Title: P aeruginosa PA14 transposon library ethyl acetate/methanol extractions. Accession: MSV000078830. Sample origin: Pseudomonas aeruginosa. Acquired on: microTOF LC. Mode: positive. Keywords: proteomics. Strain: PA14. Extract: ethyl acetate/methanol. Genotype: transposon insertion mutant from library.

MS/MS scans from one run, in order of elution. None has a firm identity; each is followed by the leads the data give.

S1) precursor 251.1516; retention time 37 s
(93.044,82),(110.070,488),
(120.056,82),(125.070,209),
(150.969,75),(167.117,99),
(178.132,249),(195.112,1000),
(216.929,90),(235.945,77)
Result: Ion C12H19N4O2+, likely [M+H]+ of C12H18N4O2; structure open. Likely class: Carboxylic acids and derivatives.
Structure candidates for C12H18N4O2 [M+H]+, most likely first: Cyclo(histidyl-leucyl), CC(C)CC1NC(=O)C(Cc2cnc[nH]2)NC1=O: 0.37; none of these: 0.63
Peaks: m/z 93.044 C5H5N2+; m/z 110.070 C5H8N3+; m/z 120.056 C6H6N3+; m/z 125.070 C6H9N2O+; m/z 167.117 C9H15N2O+; m/z 178.132 C10H16N3+; m/z 195.112 C10H15N2O2+

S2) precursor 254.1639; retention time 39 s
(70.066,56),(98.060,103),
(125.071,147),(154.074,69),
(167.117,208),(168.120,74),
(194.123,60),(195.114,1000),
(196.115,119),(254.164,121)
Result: Best ion formula, uncertain: C11H20N5O2+. This scan alone may not settle the call.
Structure candidates for C11H19N5O2 [M+H]+, most likely first: Verpacamide A, NC(N)=NCCCC1NC(=O)C2CCCN2C1=O: 0.17; none of these: 0.83
Peaks: m/z 70.066 C4H8N+; m/z 98.060 C5H8NO+; m/z 125.071 C6H9N2O+; m/z 167.117 C9H15N2O+; m/z 195.114 C10H15N2O2+

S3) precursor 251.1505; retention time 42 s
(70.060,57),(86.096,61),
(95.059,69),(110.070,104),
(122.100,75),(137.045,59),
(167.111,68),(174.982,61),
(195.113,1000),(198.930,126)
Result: Best ion formula, uncertain: C12H19N4O2+.
Structure candidates for C12H18N4O2 [M+H]+, most likely first: CNC(N)=Nc1cc(O)ccc1N1CCOCC1 (in silico): 0.13; none of these: 0.87
Peaks: m/z 86.096 C5H12N+; m/z 95.059 C5H7N2+; m/z 110.070 C5H8N3+; m/z 137.045 C5H5N4O+; m/z 195.113 C10H15N2O2+

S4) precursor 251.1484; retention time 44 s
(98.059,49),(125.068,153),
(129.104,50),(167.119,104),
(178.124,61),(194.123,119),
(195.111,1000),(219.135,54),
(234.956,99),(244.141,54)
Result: Best ion formula, uncertain: C12H19N4O2+. This scan alone may not settle the call.
Structure candidates for C12H18N4O2 [M+H]+, most likely first: Cyclo(histidyl-leucyl), CC(C)CC1NC(=O)C(Cc2cnc[nH]2)NC1=O: 0.27; none of these: 0.73
Peaks: m/z 167.119 C9H15N2O+; m/z 178.124 C11H16NO+; m/z 195.111 C10H15N2O2+

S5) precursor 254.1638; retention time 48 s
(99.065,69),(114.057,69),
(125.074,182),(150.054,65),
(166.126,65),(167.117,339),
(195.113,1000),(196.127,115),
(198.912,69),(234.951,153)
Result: Best ion formula, uncertain: C11H20N5O2+. This scan alone may not settle the call.
Structure candidates for C11H19N5O2 [M+H]+, most likely first: Verpacamide A, NC(N)=NCCCC1NC(=O)C2CCCN2C1=O: 0.21; none of these: 0.79
Peaks: m/z 150.054 C8H8NO2+; m/z 167.117 C9H15N2O+; m/z 195.113 C10H15N2O2+

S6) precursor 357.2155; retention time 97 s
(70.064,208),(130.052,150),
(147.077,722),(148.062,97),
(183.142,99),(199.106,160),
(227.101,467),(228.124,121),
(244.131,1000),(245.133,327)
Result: Ion C16H29N4O5+, likely [M+H]+ of C16H28N4O5; structure open. This scan alone may not settle the call.
Structure candidates for C16H28N4O5 [M+H]+, most likely first: Ile-Pro-Gln, CCC(C)C(N)C(=O)N1CCCC1C(=O)NC(CCC(N)=O)C(=O)O: 0.10; Leu-Pro-Gln, CC(C)CC(N)C(=O)N1CCCC1C(=O)NC(CCC(N)=O)C(=O)O: 0.07; none of these: 0.83
Peaks: m/z 70.064 C4H8N+; m/z 147.077 C5H11N2O3+; m/z 227.101 C10H15N2O4+; m/z 228.124 C11H18NO4+

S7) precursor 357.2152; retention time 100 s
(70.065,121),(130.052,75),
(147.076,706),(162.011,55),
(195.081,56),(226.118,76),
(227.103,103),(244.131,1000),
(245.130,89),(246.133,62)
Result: [M+H]+ of C16H28N4O5; a weak lead is Ile-Pro-Gln, CCC(C)C(N)C(=O)N1CCCC1C(=O)NC(CCC(N)=O)C(=O)O or something close to it.
Structure candidates for C16H28N4O5 [M+H]+, most likely first: Ile-Pro-Gln, CCC(C)C(N)C(=O)N1CCCC1C(=O)NC(CCC(N)=O)C(=O)O: 0.38; Leu-Pro-Gln, CC(C)CC(N)C(=O)N1CCCC1C(=O)NC(CCC(N)=O)C(=O)O: 0.20; none of these: 0.42
Peaks: m/z 70.065 C4H8N+; m/z 130.052 C5H8NO3+; m/z 147.076 C5H11N2O3+; m/z 195.081 C14H11O+; m/z 226.118 C10H16N3O3+; m/z 227.103 C10H15N2O4+; m/z 245.130 C14H17N2O2+

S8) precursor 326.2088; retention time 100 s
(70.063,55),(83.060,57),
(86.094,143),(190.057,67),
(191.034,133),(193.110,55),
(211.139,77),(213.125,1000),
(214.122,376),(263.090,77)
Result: [M+H]+ of C16H27N3O4; a weak lead is Ile-Pro-Pro, CCC(C)C(N)C(=O)N1CCCC1C(=O)N1CCCC1C(=O)O or something close to it.
Structure candidates for C16H27N3O4 [M+H]+, most likely first: Ile-Pro-Pro, CCC(C)C(N)C(=O)N1CCCC1C(=O)N1CCCC1C(=O)O: 0.33; Leu-Pro-Pro, CC(C)CC(N)C(=O)N1CCCC1C(=O)N1CCCC1C(=O)O: 0.30; none of these: 0.37
Peaks: m/z 83.060 C4H7N2+; m/z 214.122 C14H16NO+

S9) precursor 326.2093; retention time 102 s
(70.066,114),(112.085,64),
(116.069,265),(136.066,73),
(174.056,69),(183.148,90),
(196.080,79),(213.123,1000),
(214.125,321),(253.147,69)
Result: Best ion formula, uncertain: C16H28N3O4+.
Structure candidates for C16H27N3O4 [M+H]+, most likely first: Ile-Pro-Pro, CCC(C)C(N)C(=O)N1CCCC1C(=O)N1CCCC1C(=O)O: 0.34; Leu-Pro-Pro, CC(C)CC(N)C(=O)N1CCCC1C(=O)N1CCCC1C(=O)O: 0.17; none of these: 0.49
Peaks: m/z 70.066 C4H8N+; m/z 112.085 C5H10N3+; m/z 116.069 C5H10NO2+; m/z 174.056 C10H8NO2+; m/z 183.148 C10H19N2O+; m/z 213.123 C10H17N2O3+

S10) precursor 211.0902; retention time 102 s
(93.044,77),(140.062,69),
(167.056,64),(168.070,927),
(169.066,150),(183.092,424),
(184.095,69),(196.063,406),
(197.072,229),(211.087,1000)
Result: Likely Pyocyanin, C[n+]1c2ccccc2nc2c([O-])cccc21 (C13H10N2O, [M+H]+). Likely class: Diazanaphthalenes.
Structure candidates for C13H10N2O [M+H]+, most likely first: Pyocyanin, C[n+]1c2ccccc2nc2c([O-])cccc21: 0.87; none of these: 0.13
Peaks: m/z 93.044 C5H5N2+; m/z 169.066 C12H9O+; m/z 183.092 C12H11N2+; m/z 197.072 C12H9N2O+; m/z 211.087 C13H11N2O+ precursor

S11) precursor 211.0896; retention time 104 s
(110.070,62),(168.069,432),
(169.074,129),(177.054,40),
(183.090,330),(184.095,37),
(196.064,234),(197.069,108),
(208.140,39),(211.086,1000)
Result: Likely Pyocyanin, C[n+]1c2ccccc2nc2c([O-])cccc21 (C13H10N2O, [M+H]+). Likely class: Diazanaphthalenes.
Structure candidates for C13H10N2O [M+H]+, most likely first: Pyocyanin, C[n+]1c2ccccc2nc2c([O-])cccc21: 0.86; none of these: 0.14
Peaks: m/z 183.090 C12H11N2+; m/z 211.086 C13H11N2O+ precursor

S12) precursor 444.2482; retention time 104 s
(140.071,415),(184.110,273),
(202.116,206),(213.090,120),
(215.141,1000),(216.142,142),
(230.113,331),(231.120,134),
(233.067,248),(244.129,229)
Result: Ion C19H34N5O7+, likely [M+H]+ of C19H33N5O7; structure open. This scan alone may not settle the call.
Peaks: m/z 140.071 C7H10NO2+; m/z 202.116 C8H16N3O3+; m/z 213.090 C14H13O2+; m/z 230.113 C9H16N3O4+; m/z 231.120 C11H19O5+; m/z 244.129 C10H18N3O4+

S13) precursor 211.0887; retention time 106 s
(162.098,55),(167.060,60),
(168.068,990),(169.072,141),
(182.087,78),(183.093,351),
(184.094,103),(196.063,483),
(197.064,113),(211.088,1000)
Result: Likely Pyocyanin, C[n+]1c2ccccc2nc2c([O-])cccc21 (C13H10N2O, [M+H]+). Likely class: Diazanaphthalenes.
Structure candidates for C13H10N2O [M+H]+, most likely first: Pyocyanin, C[n+]1c2ccccc2nc2c([O-])cccc21: 0.88; none of these: 0.12
Peaks: m/z 167.060 C11H7N2+; m/z 183.093 C12H11N2+; m/z 211.088 C13H11N2O+ precursor

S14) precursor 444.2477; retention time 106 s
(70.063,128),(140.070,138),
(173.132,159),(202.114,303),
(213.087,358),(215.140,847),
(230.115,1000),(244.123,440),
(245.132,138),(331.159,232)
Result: Ion C19H34N5O7+, likely [M+H]+ of C19H33N5O7; structure open. This scan alone may not settle the call.
Structure candidates for C19H33N5O7 [M+H]+, most likely first: CC(C)C(NC(=O)C1CCCN1C(=O)C(NC(=O)C(N)CCC(N)=O)C(C)O)C(=O)O (in silico): 0.10; none of these: 0.90
Peaks: m/z 140.070 C7H10NO2+; m/z 173.132 C13H17+; m/z 213.087 C9H13N2O4+; m/z 215.140 C10H19N2O3+; m/z 244.123 C5H18N5O6+; m/z 331.159 C13H23N4O6+

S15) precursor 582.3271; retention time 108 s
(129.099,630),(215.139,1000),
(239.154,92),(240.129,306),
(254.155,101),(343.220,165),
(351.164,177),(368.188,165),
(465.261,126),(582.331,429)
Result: Ion C26H44N7O8+, likely [M+H]+ of C26H43N7O8; structure open. Likely class: Polypeptides. This scan alone may not settle the call.
Structure candidates for C26H43N7O8 [M+H]+, most likely first: CC(C)C(NC(=O)C1CCCN1C(=O)C(CCCCN)NC(=O)C(CCC(N)=O)NC(=O)C1CCC(=O)N1)C(=O)O (in silico): 0.15; none of these: 0.85
Peaks: m/z 215.139 C10H19N2O3+; m/z 239.154 C16H19N2+; m/z 240.129 C6H18N5O5+; m/z 368.188 C11H26N7O7+; m/z 582.331 C26H44N7O8+ precursor

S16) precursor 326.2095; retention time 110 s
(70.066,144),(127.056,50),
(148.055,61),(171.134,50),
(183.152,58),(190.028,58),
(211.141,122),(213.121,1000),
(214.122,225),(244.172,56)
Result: [M+H]+ of C16H27N3O4; a weak lead is Ile-Pro-Pro, CCC(C)C(N)C(=O)N1CCCC1C(=O)N1CCCC1C(=O)O or something close to it. Likely class: Polypeptides.
Structure candidates for C16H27N3O4 [M+H]+, most likely first: Ile-Pro-Pro, CCC(C)C(N)C(=O)N1CCCC1C(=O)N1CCCC1C(=O)O: 0.34; Leu-Pro-Pro, CC(C)CC(N)C(=O)N1CCCC1C(=O)N1CCCC1C(=O)O: 0.30; none of these: 0.36
Peaks: m/z 70.066 C4H8N+; m/z 127.056 C10H7+; m/z 213.121 C10H17N2O3+

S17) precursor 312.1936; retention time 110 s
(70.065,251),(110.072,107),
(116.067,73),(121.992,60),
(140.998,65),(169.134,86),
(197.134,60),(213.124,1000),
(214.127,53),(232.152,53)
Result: [M+H]+ of C15H25N3O4; a weak lead is Val-pro-pro, CC(C)C(N)C(=O)N1CCCC1C(=O)N1CCCC1C(=O)O or something close to it.
Structure candidates for C15H25N3O4 [M+H]+, most likely first: Val-pro-pro, CC(C)C(N)C(=O)N1CCCC1C(=O)N1CCCC1C(=O)O: 0.53; CCCC(N)C(=O)N1CCCC1C(=O)N1CCCC1C(=O)O (in silico): 0.03; none of these: 0.44
Peaks: m/z 70.065 C4H8N+; m/z 110.072 C5H8N3+; m/z 169.134 C9H17N2O+; m/z 213.124 C10H17N2O3+; m/z 232.152 C11H22NO4+

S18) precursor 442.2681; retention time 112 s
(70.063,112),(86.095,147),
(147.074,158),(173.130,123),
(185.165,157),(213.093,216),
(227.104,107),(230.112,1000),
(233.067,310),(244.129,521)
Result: Ion C20H36N5O6+, likely [M+H]+ of C20H35N5O6; structure open.
Structure candidates for C20H35N5O6 [M+H]+, most likely first: CCC(C)C(N)C(=O)NC(C(=O)N1CCCC1C(=O)NC(CC(N)=O)C(=O)O)C(C)C (in silico): 0.06; CC(C)CC(N)C(=O)NC(C(=O)N1CCCC1C(=O)NC(CC(N)=O)C(=O)O)C(C)C (in silico): 0.04; none of these: 0.90
Peaks: m/z 86.095 C5H12N+; m/z 173.130 C8H17N2O2+; m/z 185.165 C10H21N2O+; m/z 213.093 C14H13O2+; m/z 230.112 C9H16N3O4+; m/z 233.067 C10H9N4O3+; m/z 244.129 C10H18N3O4+

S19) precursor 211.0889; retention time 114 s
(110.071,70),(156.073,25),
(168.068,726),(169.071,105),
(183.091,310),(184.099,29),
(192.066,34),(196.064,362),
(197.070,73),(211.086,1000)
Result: Likely Pyocyanin, C[n+]1c2ccccc2nc2c([O-])cccc21 (C13H10N2O, [M+H]+). Likely class: Diazanaphthalenes.
Structure candidates for C13H10N2O [M+H]+, most likely first: Pyocyanin, C[n+]1c2ccccc2nc2c([O-])cccc21: 0.88; none of these: 0.12
Peaks: m/z 183.091 C12H11N2+; m/z 211.086 C13H11N2O+ precursor

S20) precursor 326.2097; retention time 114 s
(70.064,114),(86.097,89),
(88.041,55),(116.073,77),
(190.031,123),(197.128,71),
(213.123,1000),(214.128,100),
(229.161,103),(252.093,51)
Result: Best ion formula, uncertain: C16H28N3O4+.
Structure candidates for C16H27N3O4 [M+H]+, most likely first: Ile-Pro-Pro, CCC(C)C(N)C(=O)N1CCCC1C(=O)N1CCCC1C(=O)O: 0.33; Leu-Pro-Pro, CC(C)CC(N)C(=O)N1CCCC1C(=O)N1CCCC1C(=O)O: 0.20; none of these: 0.47
Peaks: m/z 70.064 C4H8N+; m/z 86.097 C5H12N+; m/z 88.041 C3H6NO2+; m/z 197.128 C10H17N2O2+; m/z 213.123 C10H17N2O3+

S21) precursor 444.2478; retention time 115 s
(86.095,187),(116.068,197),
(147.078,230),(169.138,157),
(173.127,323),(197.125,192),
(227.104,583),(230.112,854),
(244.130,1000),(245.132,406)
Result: Ion C19H34N5O7+, likely [M+H]+ of C19H33N5O7; structure open. This scan alone may not settle the call.
Structure candidates for C19H33N5O7 [M+H]+, most likely first: CC(C)C(NC(=O)C(N)C(C)O)C(=O)N1CCCC1C(=O)NC(CCC(N)=O)C(=O)O (in silico): 0.06; CCC(C)C(NC(=O)C(N)CO)C(=O)N1CCCC1C(=O)NC(CCC(N)=O)C(=O)O (in silico): 0.04; none of these: 0.90
Peaks: m/z 86.095 C5H12N+; m/z 173.127 C8H17N2O2+; m/z 197.125 C5H17N4O4+; m/z 244.130 C10H18N3O4+

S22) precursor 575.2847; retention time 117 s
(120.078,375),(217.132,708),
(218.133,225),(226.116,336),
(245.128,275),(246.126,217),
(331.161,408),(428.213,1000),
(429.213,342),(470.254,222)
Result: [M+H]+ of C27H38N6O8; a weak lead is NC(=O)CCC(NC(=O)C1CCCN1C(=O)C1CCCN1C(=O)C(N)Cc1ccccc1)C(=O)NC(CO)C(=O)O or something close to it. Likely class: Polypeptides. This scan alone may not settle the call.
Structure candidates for C27H38N6O8 [M+H]+, most likely first: NC(=O)CCC(NC(=O)C1CCCN1C(=O)C1CCCN1C(=O)C(N)Cc1ccccc1)C(=O)NC(CO)C(=O)O: 0.65; none of these: 0.35
Peaks: m/z 120.078 C3H10N3O2+; m/z 245.128 C14H17N2O2+; m/z 470.254 C22H36N3O8+

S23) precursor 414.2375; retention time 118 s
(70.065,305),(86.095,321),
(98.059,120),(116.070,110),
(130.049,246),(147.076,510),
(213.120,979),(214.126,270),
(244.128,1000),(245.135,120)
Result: Ion C18H32N5O6+, likely [M+H]+ of C18H31N5O6; structure open. Likely class: Polypeptides. This scan alone may not settle the call.
Peaks: m/z 70.065 C4H8N+; m/z 86.095 C5H12N+; m/z 98.059 C5H8NO+; m/z 116.070 C5H10NO2+; m/z 130.049 C5H8NO3+; m/z 147.076 C5H11N2O3+; m/z 213.120 C5H17N4O5+; m/z 244.128 C10H18N3O4+

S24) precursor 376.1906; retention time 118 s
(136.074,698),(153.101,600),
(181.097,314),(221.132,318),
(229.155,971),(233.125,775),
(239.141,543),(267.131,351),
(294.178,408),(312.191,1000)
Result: Best ion formula, uncertain: C16H30N3O5S+.
Peaks: m/z 136.074 C8H10NO+; m/z 153.101 C8H13N2O+; m/z 181.097 C9H13N2O2+; m/z 221.132 C9H21N2O2S+; m/z 229.155 C11H21N2O3+; m/z 267.131 C13H19N2O4+; m/z 312.191 C15H26N3O4+

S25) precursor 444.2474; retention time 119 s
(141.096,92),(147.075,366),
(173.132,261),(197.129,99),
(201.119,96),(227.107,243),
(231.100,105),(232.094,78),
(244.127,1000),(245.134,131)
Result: Ion C19H34N5O7+, likely [M+H]+ of C19H33N5O7; structure open. This scan alone may not settle the call.
Structure candidates for C19H33N5O7 [M+H]+, most likely first: CC(C)C(NC(=O)C(N)C(C)O)C(=O)N1CCCC1C(=O)NC(CCC(N)=O)C(=O)O (in silico): 0.06; CCC(C)C(NC(=O)C(N)CO)C(=O)N1CCCC1C(=O)NC(CCC(N)=O)C(=O)O (in silico): 0.04; none of these: 0.90
Peaks: m/z 173.132 C13H17+; m/z 197.129 C10H17N2O2+; m/z 227.107 C15H15O2+; m/z 231.100 C14H15O3+; m/z 232.094 C8H14N3O5+

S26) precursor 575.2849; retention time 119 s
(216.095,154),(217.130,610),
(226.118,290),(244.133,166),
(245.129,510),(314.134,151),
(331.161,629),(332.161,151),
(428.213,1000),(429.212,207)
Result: [M+H]+ of C27H38N6O8; a weak lead is NC(=O)CCC(NC(=O)C1CCCN1C(=O)C1CCCN1C(=O)C(N)Cc1ccccc1)C(=O)NC(CO)C(=O)O or something close to it. Likely class: Polypeptides. This scan alone may not settle the call.
Structure candidates for C27H38N6O8 [M+H]+, most likely first: NC(=O)CCC(NC(=O)C1CCCN1C(=O)C1CCCN1C(=O)C(N)Cc1ccccc1)C(=O)NC(CO)C(=O)O: 0.63; none of these: 0.37
Peaks: m/z 217.130 C8H17N4O3+; m/z 226.118 C10H16N3O3+; m/z 244.133 C15H18NO2+; m/z 245.129 C14H17N2O2+; m/z 314.134 C13H20N3O6+

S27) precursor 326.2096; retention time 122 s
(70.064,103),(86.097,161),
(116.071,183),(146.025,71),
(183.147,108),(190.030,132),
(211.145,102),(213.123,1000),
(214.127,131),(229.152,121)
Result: Best ion formula, uncertain: C16H28N3O4+.
Structure candidates for C16H27N3O4 [M+H]+, most likely first: Ile-Pro-Pro, CCC(C)C(N)C(=O)N1CCCC1C(=O)N1CCCC1C(=O)O: 0.31; Leu-Pro-Pro, CC(C)CC(N)C(=O)N1CCCC1C(=O)N1CCCC1C(=O)O: 0.21; none of these: 0.48
Peaks: m/z 70.064 C4H8N+; m/z 86.097 C5H12N+; m/z 116.071 C5H10NO2+; m/z 183.147 C10H19N2O+; m/z 211.145 C11H19N2O2+; m/z 213.123 C10H17N2O3+; m/z 229.152 C11H21N2O3+

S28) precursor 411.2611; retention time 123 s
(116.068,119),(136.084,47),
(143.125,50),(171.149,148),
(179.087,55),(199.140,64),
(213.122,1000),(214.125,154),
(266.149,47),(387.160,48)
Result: [M+H]+ of C20H34N4O5; a weak lead is CC(C)C(N)C(=O)NC(C(=O)N1CCCC1C(=O)N1CCCC1C(=O)O)C(C)C or something close to it. Likely class: Polypeptides. This scan alone may not settle the call.
Structure candidates for C20H34N4O5 [M+H]+, most likely first: CC(C)C(N)C(=O)NC(C(=O)N1CCCC1C(=O)N1CCCC1C(=O)O)C(C)C: 0.63; none of these: 0.37
Peaks: m/z 171.149 C9H19N2O+; m/z 179.087 C14H11+; m/z 213.122 C10H17N2O3+; m/z 266.149 C13H20N3O3+

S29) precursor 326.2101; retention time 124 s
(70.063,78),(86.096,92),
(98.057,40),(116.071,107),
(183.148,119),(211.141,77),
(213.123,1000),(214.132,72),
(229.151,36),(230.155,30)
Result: [M+H]+ of C16H27N3O4; a weak lead is Ile-Pro-Pro, CCC(C)C(N)C(=O)N1CCCC1C(=O)N1CCCC1C(=O)O or something close to it. Likely class: Polypeptides.
Structure candidates for C16H27N3O4 [M+H]+, most likely first: Ile-Pro-Pro, CCC(C)C(N)C(=O)N1CCCC1C(=O)N1CCCC1C(=O)O: 0.32; Leu-Pro-Pro, CC(C)CC(N)C(=O)N1CCCC1C(=O)N1CCCC1C(=O)O: 0.26; none of these: 0.42
Peaks: m/z 86.096 C5H12N+; m/z 116.071 C5H10NO2+; m/z 183.148 C10H19N2O+; m/z 213.123 C10H17N2O3+

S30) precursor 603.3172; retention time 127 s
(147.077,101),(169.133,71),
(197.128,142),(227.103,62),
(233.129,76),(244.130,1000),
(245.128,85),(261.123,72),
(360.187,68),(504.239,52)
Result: [M+H]+ of C29H42N6O8; probably CC(C)C(N)C(=O)N1CCCC1C(=O)NC(Cc1ccc(O)cc1)C(=O)N1CCCC1C(=O)NC(CCC(N)=O)C(=O)O or a near isomer. Likely class: Polypeptides.
Structure candidates for C29H42N6O8 [M+H]+, most likely first: CC(C)C(N)C(=O)N1CCCC1C(=O)NC(Cc1ccc(O)cc1)C(=O)N1CCCC1C(=O)NC(CCC(N)=O)C(=O)O: 0.77; none of these: 0.23
Peaks: m/z 147.077 C5H11N2O3+; m/z 169.133 C9H17N2O+; m/z 197.128 C10H17N2O2+; m/z 233.129 C13H17N2O2+; m/z 244.130 C10H18N3O4+; m/z 245.128 C14H17N2O2+; m/z 261.123 C14H17N2O3+; m/z 360.187 C14H26N5O6+

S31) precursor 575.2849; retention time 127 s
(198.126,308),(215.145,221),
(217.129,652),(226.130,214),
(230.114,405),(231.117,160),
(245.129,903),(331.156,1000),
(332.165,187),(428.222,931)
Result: [M+H]+ of C27H38N6O8; a weak lead is NC(=O)CCC(NC(=O)C1CCCN1C(=O)C1CCCN1C(=O)C(N)Cc1ccccc1)C(=O)NC(CO)C(=O)O or something close to it. Likely class: Polypeptides. This scan alone may not settle the call.
Structure candidates for C27H38N6O8 [M+H]+, most likely first: NC(=O)CCC(NC(=O)C1CCCN1C(=O)C1CCCN1C(=O)C(N)Cc1ccccc1)C(=O)NC(CO)C(=O)O: 0.68; none of these: 0.32
Peaks: m/z 215.145 C15H19O+; m/z 217.129 C8H17N4O3+; m/z 230.114 C9H16N3O4+; m/z 245.129 C14H17N2O2+; m/z 332.165 C22H22NO2+

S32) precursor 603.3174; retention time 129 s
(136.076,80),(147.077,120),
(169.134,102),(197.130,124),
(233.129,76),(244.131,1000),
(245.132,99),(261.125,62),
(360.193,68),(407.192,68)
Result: [M+H]+ of C29H42N6O8; probably CC(C)C(N)C(=O)N1CCCC1C(=O)NC(Cc1ccc(O)cc1)C(=O)N1CCCC1C(=O)NC(CCC(N)=O)C(=O)O or a near isomer. Likely class: Polypeptides.
Structure candidates for C29H42N6O8 [M+H]+, most likely first: CC(C)C(N)C(=O)N1CCCC1C(=O)NC(Cc1ccc(O)cc1)C(=O)N1CCCC1C(=O)NC(CCC(N)=O)C(=O)O: 0.78; none of these: 0.22
Peaks: m/z 136.076 C8H10NO+; m/z 147.077 C5H11N2O3+; m/z 169.134 C9H17N2O+; m/z 233.129 C13H17N2O2+

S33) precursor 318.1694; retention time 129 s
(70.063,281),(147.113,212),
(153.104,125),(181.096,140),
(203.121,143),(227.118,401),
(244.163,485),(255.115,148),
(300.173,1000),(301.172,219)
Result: Best ion formula, uncertain: C18H24NO4+. This scan alone may not settle the call. Much of the strong signal is not assigned to this ion.

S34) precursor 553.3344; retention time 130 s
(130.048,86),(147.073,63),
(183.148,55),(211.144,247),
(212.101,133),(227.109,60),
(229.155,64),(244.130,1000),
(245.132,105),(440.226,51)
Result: [M+H]+ of C26H44N6O7; a weak lead is CC(C)CC(N)C(=O)N1CCCC1C(=O)NC(C(=O)N1CCCC1C(=O)NC(CCC(N)=O)C(=O)O)C(C)C or something close to it.
Structure candidates for C26H44N6O7 [M+H]+, most likely first: CC(C)CC(N)C(=O)N1CCCC1C(=O)NC(C(=O)N1CCCC1C(=O)NC(CCC(N)=O)C(=O)O)C(C)C: 0.43; CCC(C)C(N)C(=O)N1CCCC1C(=O)NC(C(=O)N1CCCC1C(=O)NC(CCC(N)=O)C(=O)O)C(C)C (in silico): 0.07; none of these: 0.50
Peaks: m/z 183.148 C10H19N2O+; m/z 211.144 C11H19N2O2+; m/z 229.155 C11H21N2O3+
